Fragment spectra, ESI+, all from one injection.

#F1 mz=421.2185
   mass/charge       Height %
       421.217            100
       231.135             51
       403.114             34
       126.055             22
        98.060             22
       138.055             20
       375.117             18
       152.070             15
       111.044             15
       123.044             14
Fragments with one fitting formula: 138.055 C7H8NO2+, 126.055 C6H8NO2+, 123.044 C7H7O2+, 111.044 C6H7O2+, 98.060 C5H8NO+. No formula scored well. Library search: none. It comes off at 101 s.

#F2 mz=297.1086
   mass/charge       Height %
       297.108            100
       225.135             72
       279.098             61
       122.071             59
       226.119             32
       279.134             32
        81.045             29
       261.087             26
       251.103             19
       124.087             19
Composition C13H17N2O6+; not identified further. It comes off at 103 s.

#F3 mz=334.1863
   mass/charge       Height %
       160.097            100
Tentative composition C15H28NO7+. This ion alone may not settle the call. Confidence 0.72. It comes off at 104 s.
Annotated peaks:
- 160.097: C7H14NO3+

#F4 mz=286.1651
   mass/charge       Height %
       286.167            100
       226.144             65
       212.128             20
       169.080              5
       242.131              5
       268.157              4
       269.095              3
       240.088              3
Losses from the precursor: C2H4O2 to 226.144. Tentative formulas, best first: C14H24NO5+ 0.77. The first would be C14H23NO5 as [M+H]+. Under C14H24NO5+: fragment formulas: 226.144 C12H20NO3+, 212.128 C11H18NO3+. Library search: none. It comes off at 107 s.

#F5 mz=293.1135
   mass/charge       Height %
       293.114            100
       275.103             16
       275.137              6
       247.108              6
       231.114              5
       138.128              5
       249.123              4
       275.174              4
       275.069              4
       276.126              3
Ion C14H17N2O5+, likely [M+H]+ of C14H16N2O5; structure open. Confidence 0.80. It comes off at 115 s.
Annotated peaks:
- 231.114: C13H15N2O2+ (CH2O3 lost)
- 247.108: C13H15N2O3+ (CH2O2 lost)
- 249.123: C13H17N2O3+ (CO2 lost)
- 275.103: C14H15N2O4+ (H2O lost)
- 293.114: C14H17N2O5+ precursor

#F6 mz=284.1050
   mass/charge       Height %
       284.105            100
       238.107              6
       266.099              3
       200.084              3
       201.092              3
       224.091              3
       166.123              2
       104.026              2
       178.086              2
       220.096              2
Probably not a sample metabolite as such: calcium adduct ion, CaC11H20N2O4+. Confidence 0.59. It comes off at 116 s.

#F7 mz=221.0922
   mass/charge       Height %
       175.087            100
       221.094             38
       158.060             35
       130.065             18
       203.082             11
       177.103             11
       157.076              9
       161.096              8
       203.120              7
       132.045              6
[M+H]+ of C11H12N2O3; best candidate, uncertain: Oxindolylalanine, NC(CC1C(=O)Nc2ccccc21)C(=O)O. Confidence 0.62. It comes off at 159 s.
Annotated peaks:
- 130.065: C9H8N+ (C2H5NO3 lost)
- 132.045: C8H6NO+ (C3H7NO2 lost)
- 157.076: C10H9N2+ (CH2O2 + H2O lost)
- 158.060: C10H8NO+ (CH5NO2 lost)
- 175.087: C10H11N2O+ (CH2O2 lost)
- 177.103: C10H13N2O+ (CO2 lost)
- 203.082: C11H11N2O2+ (H2O lost)
- 221.094: C11H13N2O3+ precursor
Possible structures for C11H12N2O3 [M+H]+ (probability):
- Oxindolylalanine, NC(CC1C(=O)Nc2ccccc21)C(=O)O (62%)
- O=C(O)C1CC2c3ccccc3NOC2N1 (4%)
- 2-(3-amino-2-oxo-3,4-dihydro-1H-quinolin-4-yl)acetic acid, NC1C(=O)Nc2ccccc2C1CC(=O)O (4%)
- O=C(O)C1CC2(O)c3ccccc3NC2N1 (3%)
- none of these (27%)

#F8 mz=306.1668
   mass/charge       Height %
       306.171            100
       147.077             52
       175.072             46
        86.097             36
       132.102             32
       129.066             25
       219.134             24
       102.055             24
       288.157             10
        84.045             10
Losses from the precursor: H2O to 288.157. Tentative formulas, best first: C12H24N3O6+ 0.52. The first would be C12H23N3O6 as [M+H]+. Under C12H24N3O6+: fragment formulas: 219.134 C9H19N2O4+, 175.072 C6H11N2O4+, 147.077 C5H11N2O3+, 132.102 C6H14NO2+, 129.066 C5H9N2O2+, 102.055 C4H8NO2+, 86.097 C5H12N+, 84.045 C4H6NO+. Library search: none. It comes off at 161 s.

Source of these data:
Instrument: Q Exactive
Method: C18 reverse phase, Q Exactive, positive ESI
Run type: blank
Data set: Lab ETNP 2017 and 2018
